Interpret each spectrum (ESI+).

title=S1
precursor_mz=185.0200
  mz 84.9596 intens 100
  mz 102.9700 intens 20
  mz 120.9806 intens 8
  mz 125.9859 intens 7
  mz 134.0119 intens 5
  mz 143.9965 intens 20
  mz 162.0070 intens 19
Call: Likely inorganic or metal-containing ion. Estimated probability 0.80. It comes off at 8.1 min.

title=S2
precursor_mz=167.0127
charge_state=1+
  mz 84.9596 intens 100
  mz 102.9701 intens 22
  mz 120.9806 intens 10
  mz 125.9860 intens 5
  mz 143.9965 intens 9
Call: Likely inorganic or metal-containing ion. Estimated probability 0.80. It comes off at 8.2 min.

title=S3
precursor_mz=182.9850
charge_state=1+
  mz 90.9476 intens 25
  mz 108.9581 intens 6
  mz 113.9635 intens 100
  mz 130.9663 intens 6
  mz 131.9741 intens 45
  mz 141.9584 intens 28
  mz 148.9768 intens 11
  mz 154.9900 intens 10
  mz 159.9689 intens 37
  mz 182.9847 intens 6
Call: Reads as iron adduct ion (FeC5H7N2O2+). Estimated probability 0.91. It comes off at 8.3 min.

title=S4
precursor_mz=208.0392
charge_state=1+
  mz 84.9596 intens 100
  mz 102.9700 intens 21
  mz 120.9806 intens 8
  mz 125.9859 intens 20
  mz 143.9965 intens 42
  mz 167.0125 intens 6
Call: Reads as calcium adduct ion (CaC7H10N3O2+). Estimated probability 0.80. It comes off at 8.5 min.

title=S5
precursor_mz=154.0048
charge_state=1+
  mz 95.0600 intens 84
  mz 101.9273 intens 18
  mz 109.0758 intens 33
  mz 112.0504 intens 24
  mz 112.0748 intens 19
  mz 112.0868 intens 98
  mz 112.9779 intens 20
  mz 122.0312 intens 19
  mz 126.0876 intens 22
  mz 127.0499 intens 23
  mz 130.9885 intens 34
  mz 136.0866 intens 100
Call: No confident formula. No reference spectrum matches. It comes off at 8.5 min.

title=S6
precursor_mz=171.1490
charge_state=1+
  mz 83.0855 intens 13 (C6H11+ loss of C3H8N2O)
  mz 88.9525 intens 41
  mz 89.0708 intens 66 (C3H9N2O+ loss of C6H10)
  mz 106.9630 intens 9
  mz 124.9736 intens 6
  mz 147.9688 intens 3
  mz 147.9893 intens 5
  mz 171.1488 intens 100 (C9H19N2O+ (precursor))
Call: Ion C9H19N2O+, likely [M+H]+ of C9H18N2O; structure open. Estimated probability 0.82. It comes off at 8.6 min.

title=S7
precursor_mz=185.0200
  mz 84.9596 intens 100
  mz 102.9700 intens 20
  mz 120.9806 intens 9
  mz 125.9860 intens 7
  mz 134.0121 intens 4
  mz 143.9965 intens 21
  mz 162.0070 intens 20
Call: Likely inorganic or metal-containing ion. Estimated probability 0.80. It comes off at 8.7 min.

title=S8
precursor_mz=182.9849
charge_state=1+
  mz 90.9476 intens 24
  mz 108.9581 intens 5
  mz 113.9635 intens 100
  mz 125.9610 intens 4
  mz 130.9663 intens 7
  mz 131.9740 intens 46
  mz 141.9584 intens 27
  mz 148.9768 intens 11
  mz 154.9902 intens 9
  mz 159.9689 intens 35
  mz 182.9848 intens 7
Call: Likely inorganic or metal-containing ion. Estimated probability 0.80. It comes off at 8.9 min.

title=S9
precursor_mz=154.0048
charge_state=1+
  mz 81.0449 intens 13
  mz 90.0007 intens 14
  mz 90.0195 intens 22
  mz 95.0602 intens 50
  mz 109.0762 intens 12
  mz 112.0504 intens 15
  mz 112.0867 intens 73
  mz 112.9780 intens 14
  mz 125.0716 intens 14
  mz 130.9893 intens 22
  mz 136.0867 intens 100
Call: No confident formula. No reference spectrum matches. It comes off at 8.9 min.

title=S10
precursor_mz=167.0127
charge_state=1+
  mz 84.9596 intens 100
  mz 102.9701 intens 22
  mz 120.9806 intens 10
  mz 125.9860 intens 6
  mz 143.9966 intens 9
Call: Likely inorganic or metal-containing ion. Estimated probability 0.80. It comes off at 9.0 min.

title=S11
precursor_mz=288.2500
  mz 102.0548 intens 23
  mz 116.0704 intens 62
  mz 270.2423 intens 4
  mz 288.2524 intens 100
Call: No confident formula. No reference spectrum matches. It comes off at 9.1 min.

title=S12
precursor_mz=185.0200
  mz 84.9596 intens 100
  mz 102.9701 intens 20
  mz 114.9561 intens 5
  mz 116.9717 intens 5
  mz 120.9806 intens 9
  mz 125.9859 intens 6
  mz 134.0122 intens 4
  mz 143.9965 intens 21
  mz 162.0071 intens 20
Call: Likely inorganic or metal-containing ion. Estimated probability 0.80. It comes off at 9.2 min.

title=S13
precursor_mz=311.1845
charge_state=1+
  mz 153.0545 intens 7 (C8H9O3+)
  mz 181.0491 intens 4 (C9H9O4+)
  mz 191.1062 intens 4 (C12H15O2+)
  mz 209.1168 intens 100 (C12H17O3+)
  mz 237.1116 intens 81 (C13H17O4+ loss of C4H10O)
  mz 255.1217 intens 13 (C13H19O5+ loss of C4H8)
  mz 293.1742 intens 8 (C17H25O4+ loss of H2O)
  mz 311.1852 intens 6 (C17H27O5+ (precursor))
Call: Ion C17H27O5+, likely [M+H]+ of C17H26O5; structure open. Estimated probability 0.83. It comes off at 9.2 min.

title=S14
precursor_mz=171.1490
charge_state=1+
  mz 83.0854 intens 10 (C6H11+ loss of C3H8N2O)
  mz 88.9525 intens 30
  mz 89.0708 intens 68 (C3H9N2O+ loss of C6H10)
  mz 106.9630 intens 7
  mz 147.9684 intens 3
  mz 171.1488 intens 100 (C9H19N2O+ (precursor))
Call: Ion C9H19N2O+, likely [M+H]+ of C9H18N2O; structure open. Estimated probability 0.82. It comes off at 9.2 min.

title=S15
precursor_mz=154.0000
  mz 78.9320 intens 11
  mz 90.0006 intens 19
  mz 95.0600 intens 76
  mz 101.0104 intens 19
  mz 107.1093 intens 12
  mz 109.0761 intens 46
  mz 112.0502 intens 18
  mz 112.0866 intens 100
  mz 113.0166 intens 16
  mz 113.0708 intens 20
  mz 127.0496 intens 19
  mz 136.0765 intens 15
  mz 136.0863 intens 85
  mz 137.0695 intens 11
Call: No confident formula. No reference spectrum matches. It comes off at 9.4 min.
